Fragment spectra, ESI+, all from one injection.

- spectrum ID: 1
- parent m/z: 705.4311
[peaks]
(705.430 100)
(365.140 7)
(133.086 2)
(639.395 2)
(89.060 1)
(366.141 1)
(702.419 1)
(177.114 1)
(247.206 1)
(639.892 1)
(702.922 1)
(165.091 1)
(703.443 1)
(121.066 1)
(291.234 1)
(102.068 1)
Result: Fragments with one fitting formula: 89.060 C4H9O2+. Possible markers: 89.060 (polyethylene glycol unit). Observed at 391 s.

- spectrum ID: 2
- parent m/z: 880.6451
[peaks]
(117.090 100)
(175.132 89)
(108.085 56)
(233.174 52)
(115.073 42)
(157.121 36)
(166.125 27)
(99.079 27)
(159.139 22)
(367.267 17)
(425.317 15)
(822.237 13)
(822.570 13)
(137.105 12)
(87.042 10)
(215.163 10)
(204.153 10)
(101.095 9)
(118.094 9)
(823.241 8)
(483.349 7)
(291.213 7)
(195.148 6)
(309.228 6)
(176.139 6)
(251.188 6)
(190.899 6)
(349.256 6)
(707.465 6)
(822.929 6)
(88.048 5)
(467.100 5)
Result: Fragments with one fitting formula: 159.139 C9H19O2+, 87.042 C4H7O2+. Observed at 614 s.

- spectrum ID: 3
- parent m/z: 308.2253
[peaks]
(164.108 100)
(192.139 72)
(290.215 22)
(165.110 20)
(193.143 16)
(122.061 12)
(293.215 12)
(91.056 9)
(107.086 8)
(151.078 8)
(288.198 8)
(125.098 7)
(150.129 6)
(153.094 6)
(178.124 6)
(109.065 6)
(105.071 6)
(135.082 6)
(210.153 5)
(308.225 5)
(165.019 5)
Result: Ion formula probably C18H30NO3+. This spectrum alone may not be enough to confirm it. Observed at 359 s.
Peak assignments: 107.086 = C8H11+; 109.065 = C7H9O+ (C11H21NO2 lost); 122.061 = C7H8NO+ (C11H22O2 lost); 164.108 = C10H14NO+ (C8H16O2 lost); 192.139 = C12H18NO+ (C6H12O2 lost)

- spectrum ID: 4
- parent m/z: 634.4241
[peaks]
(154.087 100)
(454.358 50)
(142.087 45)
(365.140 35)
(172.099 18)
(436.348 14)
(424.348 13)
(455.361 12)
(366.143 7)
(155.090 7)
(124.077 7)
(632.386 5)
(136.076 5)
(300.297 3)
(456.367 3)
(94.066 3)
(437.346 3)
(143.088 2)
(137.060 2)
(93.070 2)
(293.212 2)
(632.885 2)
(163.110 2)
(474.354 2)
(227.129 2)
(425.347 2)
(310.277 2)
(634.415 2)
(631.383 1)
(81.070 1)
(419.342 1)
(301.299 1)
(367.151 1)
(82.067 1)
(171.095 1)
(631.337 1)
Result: Precursor loses C6H12O6 to 454.358. Fragments with one fitting formula: 142.087 C7H12NO2+. Observed at 374 s.

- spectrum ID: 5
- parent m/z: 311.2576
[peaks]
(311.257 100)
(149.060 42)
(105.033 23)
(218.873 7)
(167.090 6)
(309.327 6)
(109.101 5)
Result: Tentative formulas, best first: C19H35O3+ (score 0.34, explains 64%). Observed at 427 s.

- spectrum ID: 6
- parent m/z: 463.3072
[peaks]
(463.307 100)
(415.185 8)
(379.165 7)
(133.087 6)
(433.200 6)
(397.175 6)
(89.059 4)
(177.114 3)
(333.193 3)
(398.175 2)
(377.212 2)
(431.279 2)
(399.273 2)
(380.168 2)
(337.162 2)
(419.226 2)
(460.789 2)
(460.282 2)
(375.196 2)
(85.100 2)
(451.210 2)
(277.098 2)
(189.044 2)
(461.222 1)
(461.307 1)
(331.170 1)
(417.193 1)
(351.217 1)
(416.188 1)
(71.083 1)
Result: Ion formula probably C27H43O6+. Observed at 406 s.

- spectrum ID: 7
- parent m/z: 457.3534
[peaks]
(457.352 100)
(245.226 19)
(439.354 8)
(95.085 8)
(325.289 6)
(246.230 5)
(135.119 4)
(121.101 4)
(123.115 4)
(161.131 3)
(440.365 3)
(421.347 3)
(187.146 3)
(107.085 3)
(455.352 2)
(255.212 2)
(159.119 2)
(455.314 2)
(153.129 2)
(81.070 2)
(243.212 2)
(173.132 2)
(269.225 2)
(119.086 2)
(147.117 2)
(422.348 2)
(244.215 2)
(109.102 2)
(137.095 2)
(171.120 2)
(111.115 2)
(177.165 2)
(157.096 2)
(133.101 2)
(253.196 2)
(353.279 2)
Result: Fragments with one fitting formula: 121.101 C9H13+, 111.115 C8H15+, 109.102 C8H13+, 81.070 C6H9+. Observed at 449 s.

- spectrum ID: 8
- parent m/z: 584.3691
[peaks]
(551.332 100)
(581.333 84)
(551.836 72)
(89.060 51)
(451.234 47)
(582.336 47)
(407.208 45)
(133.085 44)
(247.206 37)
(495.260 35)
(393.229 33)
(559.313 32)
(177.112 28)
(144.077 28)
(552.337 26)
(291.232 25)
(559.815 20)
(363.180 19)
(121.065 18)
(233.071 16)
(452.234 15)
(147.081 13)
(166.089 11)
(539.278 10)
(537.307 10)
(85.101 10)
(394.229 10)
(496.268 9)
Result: Fragments with one fitting formula: 89.060 C4H9O2+, 85.101 C6H13+. Possible markers: 89.060 (polyethylene glycol unit). Observed at 393 s.

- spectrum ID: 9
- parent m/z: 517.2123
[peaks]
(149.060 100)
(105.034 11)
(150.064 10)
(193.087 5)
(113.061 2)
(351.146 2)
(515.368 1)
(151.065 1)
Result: Ion formula probably C27H33O10+. Observed at 365 s.
Peak assignments: 105.034 = C7H5O+; 149.060 = C9H9O2+; 193.087 = C11H13O3+

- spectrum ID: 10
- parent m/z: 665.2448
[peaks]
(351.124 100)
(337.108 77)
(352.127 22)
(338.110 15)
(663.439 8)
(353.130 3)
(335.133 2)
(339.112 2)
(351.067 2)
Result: Tentative formulas, best first: C32H41O15+ (score 0.36, explains 92%). Observed at 363 s.

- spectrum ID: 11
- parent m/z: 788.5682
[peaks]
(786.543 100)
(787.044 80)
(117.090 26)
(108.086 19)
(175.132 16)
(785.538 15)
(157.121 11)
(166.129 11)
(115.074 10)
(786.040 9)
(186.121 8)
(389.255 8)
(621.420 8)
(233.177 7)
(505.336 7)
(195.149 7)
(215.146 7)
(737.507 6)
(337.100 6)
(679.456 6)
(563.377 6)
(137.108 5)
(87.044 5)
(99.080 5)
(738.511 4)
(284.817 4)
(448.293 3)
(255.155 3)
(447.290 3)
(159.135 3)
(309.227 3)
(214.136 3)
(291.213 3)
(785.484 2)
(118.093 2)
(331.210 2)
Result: Fragments with one fitting formula: 137.108 C8H13N2+, 87.044 C4H7O2+. Observed at 568 s.

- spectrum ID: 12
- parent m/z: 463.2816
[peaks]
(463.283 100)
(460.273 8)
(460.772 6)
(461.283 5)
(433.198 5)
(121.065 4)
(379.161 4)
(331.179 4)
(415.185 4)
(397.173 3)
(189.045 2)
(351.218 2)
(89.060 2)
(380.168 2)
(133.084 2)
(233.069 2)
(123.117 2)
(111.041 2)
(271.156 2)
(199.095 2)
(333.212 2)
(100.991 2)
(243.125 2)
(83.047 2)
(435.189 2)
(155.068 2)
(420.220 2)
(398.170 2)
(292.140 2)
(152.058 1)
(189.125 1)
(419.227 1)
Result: Ion formula probably C23H44O7P+. This ion alone may not settle the call. Observed at 398 s.

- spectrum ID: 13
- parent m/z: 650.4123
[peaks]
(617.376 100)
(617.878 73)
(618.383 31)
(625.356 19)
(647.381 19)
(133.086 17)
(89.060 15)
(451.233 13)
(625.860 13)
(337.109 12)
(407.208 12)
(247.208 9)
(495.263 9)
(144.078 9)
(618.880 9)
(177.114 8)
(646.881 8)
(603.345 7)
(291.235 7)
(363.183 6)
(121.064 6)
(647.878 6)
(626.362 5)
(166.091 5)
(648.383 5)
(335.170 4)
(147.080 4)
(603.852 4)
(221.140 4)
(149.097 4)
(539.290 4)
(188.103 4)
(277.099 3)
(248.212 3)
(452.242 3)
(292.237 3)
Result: Precursor loses CH4O to 618.383. Fragments with one fitting formula: 89.060 C4H9O2+. Observed at 392 s.

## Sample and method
Sample origin: Homo sapiens
Mass spectrometer: maXis
Method: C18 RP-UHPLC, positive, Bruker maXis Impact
Material: rectal swab
Treatment: after probiotic supplement
Clinical group: pregnant
Project: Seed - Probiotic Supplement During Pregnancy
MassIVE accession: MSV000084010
